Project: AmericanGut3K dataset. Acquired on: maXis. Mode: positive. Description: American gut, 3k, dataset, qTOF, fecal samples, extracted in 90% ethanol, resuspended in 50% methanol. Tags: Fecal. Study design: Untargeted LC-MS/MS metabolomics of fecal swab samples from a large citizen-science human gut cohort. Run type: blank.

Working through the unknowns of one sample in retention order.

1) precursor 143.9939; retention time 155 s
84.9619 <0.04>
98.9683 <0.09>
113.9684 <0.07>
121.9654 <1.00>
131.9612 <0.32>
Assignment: Likely inorganic or metal-containing ion.

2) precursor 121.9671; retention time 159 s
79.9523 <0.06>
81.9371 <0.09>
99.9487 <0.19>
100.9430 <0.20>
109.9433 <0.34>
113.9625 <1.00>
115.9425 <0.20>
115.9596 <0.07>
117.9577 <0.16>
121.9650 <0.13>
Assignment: Likely inorganic or metal-containing ion.

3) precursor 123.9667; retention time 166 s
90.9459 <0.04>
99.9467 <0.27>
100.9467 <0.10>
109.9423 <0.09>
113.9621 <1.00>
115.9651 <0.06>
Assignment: Likely inorganic or metal-containing ion.

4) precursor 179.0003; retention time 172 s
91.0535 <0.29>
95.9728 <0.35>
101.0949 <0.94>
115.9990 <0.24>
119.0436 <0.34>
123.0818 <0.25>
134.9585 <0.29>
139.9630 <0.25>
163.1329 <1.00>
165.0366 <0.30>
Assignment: Not annotated.

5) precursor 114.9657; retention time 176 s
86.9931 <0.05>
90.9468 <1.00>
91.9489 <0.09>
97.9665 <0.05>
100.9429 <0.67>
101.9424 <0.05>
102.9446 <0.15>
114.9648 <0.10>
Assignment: Likely inorganic or metal-containing ion.

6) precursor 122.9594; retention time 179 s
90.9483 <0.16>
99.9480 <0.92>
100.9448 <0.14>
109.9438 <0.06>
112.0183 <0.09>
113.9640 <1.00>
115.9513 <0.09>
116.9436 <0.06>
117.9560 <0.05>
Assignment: Likely inorganic or metal-containing ion.

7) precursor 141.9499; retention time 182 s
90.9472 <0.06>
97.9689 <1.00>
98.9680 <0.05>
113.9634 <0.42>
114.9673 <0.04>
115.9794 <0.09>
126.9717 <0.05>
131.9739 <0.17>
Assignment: Likely inorganic or metal-containing ion.

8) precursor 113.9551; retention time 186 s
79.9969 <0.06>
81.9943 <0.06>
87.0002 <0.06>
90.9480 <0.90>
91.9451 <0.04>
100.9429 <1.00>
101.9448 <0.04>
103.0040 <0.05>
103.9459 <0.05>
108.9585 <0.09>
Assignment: Likely inorganic or metal-containing ion.

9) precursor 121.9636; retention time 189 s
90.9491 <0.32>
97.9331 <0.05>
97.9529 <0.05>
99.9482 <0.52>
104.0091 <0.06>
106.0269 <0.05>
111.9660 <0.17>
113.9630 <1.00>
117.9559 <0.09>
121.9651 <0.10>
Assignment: Likely inorganic or metal-containing ion.

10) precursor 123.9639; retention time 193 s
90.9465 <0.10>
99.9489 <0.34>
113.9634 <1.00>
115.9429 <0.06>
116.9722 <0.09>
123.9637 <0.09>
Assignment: Likely inorganic or metal-containing ion.

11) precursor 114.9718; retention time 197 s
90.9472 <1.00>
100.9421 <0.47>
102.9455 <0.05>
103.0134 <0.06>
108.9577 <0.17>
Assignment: Likely inorganic or metal-containing ion.

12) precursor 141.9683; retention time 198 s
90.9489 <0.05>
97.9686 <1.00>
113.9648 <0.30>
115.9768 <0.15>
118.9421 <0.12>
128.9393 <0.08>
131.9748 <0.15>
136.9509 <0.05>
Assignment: Likely inorganic or metal-containing ion.

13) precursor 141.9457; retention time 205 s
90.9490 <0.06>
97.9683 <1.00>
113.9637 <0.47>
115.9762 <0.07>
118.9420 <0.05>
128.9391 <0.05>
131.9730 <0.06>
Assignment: Likely inorganic or metal-containing ion.

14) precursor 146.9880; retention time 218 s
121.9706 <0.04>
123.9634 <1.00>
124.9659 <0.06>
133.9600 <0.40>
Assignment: Likely inorganic or metal-containing ion.

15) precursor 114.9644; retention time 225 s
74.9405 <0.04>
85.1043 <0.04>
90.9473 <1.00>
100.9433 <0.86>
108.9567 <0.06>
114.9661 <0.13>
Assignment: Likely inorganic or metal-containing ion.

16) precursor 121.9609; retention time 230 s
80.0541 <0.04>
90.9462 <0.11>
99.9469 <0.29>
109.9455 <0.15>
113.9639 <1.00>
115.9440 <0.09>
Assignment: Likely inorganic or metal-containing ion.

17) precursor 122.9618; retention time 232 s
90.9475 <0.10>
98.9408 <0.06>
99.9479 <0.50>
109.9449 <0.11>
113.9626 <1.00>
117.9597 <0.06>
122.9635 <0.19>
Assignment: Likely inorganic or metal-containing ion.

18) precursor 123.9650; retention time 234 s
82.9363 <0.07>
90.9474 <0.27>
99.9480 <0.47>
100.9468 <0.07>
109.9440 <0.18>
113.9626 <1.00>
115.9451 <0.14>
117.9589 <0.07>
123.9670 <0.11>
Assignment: Likely inorganic or metal-containing ion.

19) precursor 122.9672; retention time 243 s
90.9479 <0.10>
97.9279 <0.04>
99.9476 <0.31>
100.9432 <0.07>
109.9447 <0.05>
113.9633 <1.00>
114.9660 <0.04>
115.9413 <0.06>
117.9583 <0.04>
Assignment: Likely inorganic or metal-containing ion.

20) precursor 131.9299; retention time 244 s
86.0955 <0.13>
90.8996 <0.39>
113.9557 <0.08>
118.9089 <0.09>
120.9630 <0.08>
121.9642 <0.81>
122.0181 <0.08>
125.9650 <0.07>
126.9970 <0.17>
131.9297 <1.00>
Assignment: Likely inorganic or metal-containing ion.

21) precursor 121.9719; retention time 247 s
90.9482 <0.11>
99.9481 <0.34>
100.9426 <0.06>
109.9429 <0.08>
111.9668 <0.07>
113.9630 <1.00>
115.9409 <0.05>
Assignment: Likely inorganic or metal-containing ion.

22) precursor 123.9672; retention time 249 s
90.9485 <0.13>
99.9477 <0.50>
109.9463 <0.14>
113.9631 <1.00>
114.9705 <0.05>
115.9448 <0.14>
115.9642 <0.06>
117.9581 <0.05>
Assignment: Likely inorganic or metal-containing ion.

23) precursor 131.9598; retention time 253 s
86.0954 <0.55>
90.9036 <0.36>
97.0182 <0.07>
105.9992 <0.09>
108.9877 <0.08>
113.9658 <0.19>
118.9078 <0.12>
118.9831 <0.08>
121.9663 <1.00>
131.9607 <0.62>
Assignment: Likely inorganic or metal-containing ion.

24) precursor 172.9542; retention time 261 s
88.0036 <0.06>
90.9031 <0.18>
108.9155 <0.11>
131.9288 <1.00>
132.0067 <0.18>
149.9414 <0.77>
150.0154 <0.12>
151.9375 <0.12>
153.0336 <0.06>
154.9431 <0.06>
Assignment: Likely inorganic or metal-containing ion.

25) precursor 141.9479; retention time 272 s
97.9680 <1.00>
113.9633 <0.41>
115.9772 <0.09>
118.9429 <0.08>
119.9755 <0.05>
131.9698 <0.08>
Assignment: Likely inorganic or metal-containing ion.

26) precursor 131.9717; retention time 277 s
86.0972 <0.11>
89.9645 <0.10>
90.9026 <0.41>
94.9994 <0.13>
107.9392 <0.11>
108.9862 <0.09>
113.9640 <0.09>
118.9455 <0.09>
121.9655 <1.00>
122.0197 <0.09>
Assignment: Likely inorganic or metal-containing ion.

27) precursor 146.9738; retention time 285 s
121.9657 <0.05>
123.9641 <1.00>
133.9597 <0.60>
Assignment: Likely inorganic or metal-containing ion.

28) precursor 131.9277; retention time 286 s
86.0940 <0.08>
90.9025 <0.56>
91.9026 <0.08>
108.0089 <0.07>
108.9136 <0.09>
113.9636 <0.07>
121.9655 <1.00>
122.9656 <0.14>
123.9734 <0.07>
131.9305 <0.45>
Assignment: Likely inorganic or metal-containing ion.

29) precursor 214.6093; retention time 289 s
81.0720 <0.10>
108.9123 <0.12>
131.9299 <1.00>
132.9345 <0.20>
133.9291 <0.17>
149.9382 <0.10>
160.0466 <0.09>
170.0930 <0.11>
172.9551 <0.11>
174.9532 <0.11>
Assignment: Unassigned.

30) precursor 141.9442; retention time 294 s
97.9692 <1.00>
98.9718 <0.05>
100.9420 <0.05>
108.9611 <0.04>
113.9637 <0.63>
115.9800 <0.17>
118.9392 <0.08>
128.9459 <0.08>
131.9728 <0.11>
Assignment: Likely inorganic or metal-containing ion.
